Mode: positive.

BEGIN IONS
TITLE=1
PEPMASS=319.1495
84.0456 8
114.0900 11 C6H12NO+
126.0520 4
130.0498 12 C5H8NO3+
130.0873 8
136.0633 10
138.0564 5
148.0765 7
158.0805 100 C7H12NO3+
162.0550 6 C9H8NO2+
164.0707 6 C9H10NO2+
166.0830 4
192.0659 12 C10H10NO3+
208.0597 14 C10H10NO4+
228.0800 5
238.0661 5
253.1197 9
301.1395 10 C13H21N2O6+ (H2O lost)
END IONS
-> Ion formula probably C13H23N2O7+. Retention time: 18 s.

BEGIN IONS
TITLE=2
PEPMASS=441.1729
113.0220 3 C5H5O3+
123.0442 7 C7H7O2+
139.0367 12 C5H8NaO3+
147.0419 7 C7H8NaO2+
153.0196 2
165.0166 5 C8H5O4+
165.0543 4 C9H9O3+
169.0474 2 C6H10NaO4+
179.0343 5 C9H7O4+
185.0432 5 C8H9O5+
201.0371 2
204.0766 4 C12H12O3+•
221.0444 3 C11H9O5+
233.0440 3 C12H9O5+
259.0754 2
273.0734 2
279.1253 2
317.0656 2
441.1733 100 C19H30NaO10+ precursor
END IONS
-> Tentatively COc1cc(CCCO)ccc1OC(CO)COC1OC(CO)C(O)C(O)C1O or a related isomer (C19H30O10, [M+Na]+). Retention time: 178 s.
Ranked candidates for C19H30O10 [M+Na]+: COc1cc(CCCO)ccc1OC(CO)COC1OC(CO)C(O)C(O)C1O 0.10; other 0.90

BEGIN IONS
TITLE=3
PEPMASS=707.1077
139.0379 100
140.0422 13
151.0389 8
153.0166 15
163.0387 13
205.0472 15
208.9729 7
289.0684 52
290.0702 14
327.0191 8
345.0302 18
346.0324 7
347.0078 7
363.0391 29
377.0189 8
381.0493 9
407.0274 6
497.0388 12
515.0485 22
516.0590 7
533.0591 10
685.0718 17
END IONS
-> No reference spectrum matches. Tentative formulas, best first: C30H27O20+ (score 0.59, explains 87%). Top candidate: [M+H]+ of C30H26O20. If C30H27O20+: assigned ions: 515.0485 C16H19O19+, 497.0388 C16H17O18+, 407.0274 C10H15O17+, 363.0391 C9H15O15+, 347.0078 C8H11O15+, 327.0191 C9H11O13+, 289.0684 C15H13O6+, 205.0472 C11H9O4+, 163.0387 C9H7O3+, 153.0166 C7H5O4+, 151.0389 C8H7O3+, 139.0379 C7H7O3+. Retention time: 193 s.

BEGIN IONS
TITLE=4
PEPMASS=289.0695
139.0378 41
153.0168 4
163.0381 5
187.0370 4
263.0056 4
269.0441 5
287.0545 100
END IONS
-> C15H13O6+; most likely C15H12O6 as [M+H]+. No structure assigned. Retention time: 203 s.

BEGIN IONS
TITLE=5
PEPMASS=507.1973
129.1005 8 C6H13N2O+
139.0385 62 C7H7O3+
140.0424 7
147.0416 6
153.0554 11 C11H7N+•
158.0812 8 C7H12NO3+
163.0372 18 C9H7O3+
165.0536 65 C9H9O3+
166.0571 13
175.1081 25 C7H15N2O3+
177.0530 13 C10H9O3+
179.0712 16 C13H9N+•
181.0477 22 C9H9O4+
195.0661 9
223.0578 5 C11H11O5+
315.0836 10 C17H15O6+
333.0962 100 C17H17O7+
334.1017 21
335.1089 5
505.2272 8
END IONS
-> C24H31N2O10+; most likely C24H30N2O10 as [M+H]+. No structure assigned. Retention time: 204 s.

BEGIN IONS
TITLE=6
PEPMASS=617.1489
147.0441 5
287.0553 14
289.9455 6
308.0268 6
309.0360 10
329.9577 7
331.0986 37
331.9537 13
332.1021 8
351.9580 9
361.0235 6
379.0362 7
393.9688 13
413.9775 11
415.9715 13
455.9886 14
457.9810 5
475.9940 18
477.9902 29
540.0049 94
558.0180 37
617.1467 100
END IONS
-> Composition C27H30NaO15+; not identified further. Much of the strong signal is not assigned to this ion. Retention time: 236 s.

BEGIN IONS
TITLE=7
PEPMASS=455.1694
139.0381 100 C7H7O3+
140.0416 8
151.0382 11 C8H7O3+
163.0389 18 C9H7O3+
179.0699 5 C10H11O3+
205.0488 8 C11H9O4+
231.1014 5 C14H15O3+
289.0696 43 C15H13O6+
290.0733 6
END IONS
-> Ion formula probably C25H27O8+. Retention time: 262 s.

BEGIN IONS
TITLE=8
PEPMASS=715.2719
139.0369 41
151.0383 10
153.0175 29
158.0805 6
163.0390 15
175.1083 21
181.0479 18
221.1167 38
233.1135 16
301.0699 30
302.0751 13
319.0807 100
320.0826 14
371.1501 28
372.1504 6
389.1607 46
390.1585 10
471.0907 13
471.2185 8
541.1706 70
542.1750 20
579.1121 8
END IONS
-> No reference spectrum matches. Tentative formulas, best first: C38H44NaO12+ (score 0.10, explains 97%). Retention time: 278 s.

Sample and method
Source given for the study: food metagenome
Mass spectrometer: maXis
Material: Green tea
Method: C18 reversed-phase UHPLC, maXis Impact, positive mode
Extract: ethanol
Study: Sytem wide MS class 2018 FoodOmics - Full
